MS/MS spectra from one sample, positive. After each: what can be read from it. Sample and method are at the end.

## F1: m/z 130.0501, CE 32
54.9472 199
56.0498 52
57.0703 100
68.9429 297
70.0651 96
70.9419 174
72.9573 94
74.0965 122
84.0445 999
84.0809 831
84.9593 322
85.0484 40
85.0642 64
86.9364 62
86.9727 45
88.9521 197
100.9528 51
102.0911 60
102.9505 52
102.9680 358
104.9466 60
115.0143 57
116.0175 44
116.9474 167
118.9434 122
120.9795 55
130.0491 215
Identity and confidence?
Tentatively glutamic acid, NC(CCC(=O)O)C(=O)O (C5H9NO4, [M+H-H2O]+). The spectrum may be mixed. Retention time: 8.5 min.

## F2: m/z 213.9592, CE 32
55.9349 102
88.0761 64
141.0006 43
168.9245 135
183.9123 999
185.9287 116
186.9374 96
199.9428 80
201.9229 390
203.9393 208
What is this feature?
Reads as inorganic or metal-containing ion. Confidence 0.80. Retention time: 8.5 min.

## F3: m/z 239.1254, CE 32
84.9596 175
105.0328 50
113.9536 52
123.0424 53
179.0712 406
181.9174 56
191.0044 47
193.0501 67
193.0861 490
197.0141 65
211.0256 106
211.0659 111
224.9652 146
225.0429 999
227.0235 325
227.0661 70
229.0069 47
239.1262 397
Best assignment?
Reads as siloxane background ion. A better scan would help confirm this. Confidence 0.93. The spectrum may be mixed. Retention time: 8.5 min.

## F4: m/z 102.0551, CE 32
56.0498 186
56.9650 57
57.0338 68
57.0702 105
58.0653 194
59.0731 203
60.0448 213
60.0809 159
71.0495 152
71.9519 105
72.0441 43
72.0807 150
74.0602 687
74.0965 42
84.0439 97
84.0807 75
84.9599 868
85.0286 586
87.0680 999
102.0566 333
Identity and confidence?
C4H8NO2+; most likely C4H7NO2 as [M+H]+. No structure assigned. The spectrum may be mixed. Retention time: 8.5 min.

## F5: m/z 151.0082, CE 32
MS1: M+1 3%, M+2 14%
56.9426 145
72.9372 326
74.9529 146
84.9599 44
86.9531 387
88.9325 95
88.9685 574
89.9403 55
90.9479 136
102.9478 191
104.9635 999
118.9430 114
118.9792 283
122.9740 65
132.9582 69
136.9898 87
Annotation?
Reads as inorganic or metal-containing ion. Confidence 0.80. Retention time: 8.5 min.

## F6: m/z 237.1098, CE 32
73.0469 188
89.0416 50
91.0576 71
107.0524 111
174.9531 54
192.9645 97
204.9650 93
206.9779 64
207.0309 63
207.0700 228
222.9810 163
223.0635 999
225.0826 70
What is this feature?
Reads as siloxane background ion. Confidence 0.95. The spectrum may be mixed. Retention time: 8.5 min.

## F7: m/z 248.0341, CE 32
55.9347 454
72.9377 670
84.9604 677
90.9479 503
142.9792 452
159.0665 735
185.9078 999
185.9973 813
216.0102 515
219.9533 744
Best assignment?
Reads as inorganic or metal-containing ion. Confidence 0.80. Retention time: 8.5 min.

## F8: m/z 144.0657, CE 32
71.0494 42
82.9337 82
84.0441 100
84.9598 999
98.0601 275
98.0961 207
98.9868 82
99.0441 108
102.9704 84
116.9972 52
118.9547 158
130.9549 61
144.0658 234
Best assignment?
Tentative composition C6H10NO3+. This spectrum alone may not be enough to confirm it. Much of the strong signal is not assigned to this ion. The spectrum may be mixed. Retention time: 8.5 min.

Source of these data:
Organism: Homo sapiens
Instrument: Thermo Q Exactive HF-X Orbitrap
This injection: material: NIST SRM 1950 blood plasma; run type: standard; chromatography: Reversed phase; Acquity UPLC HSS T3 C18 (100 x 2.1mm, 1.8um)
Data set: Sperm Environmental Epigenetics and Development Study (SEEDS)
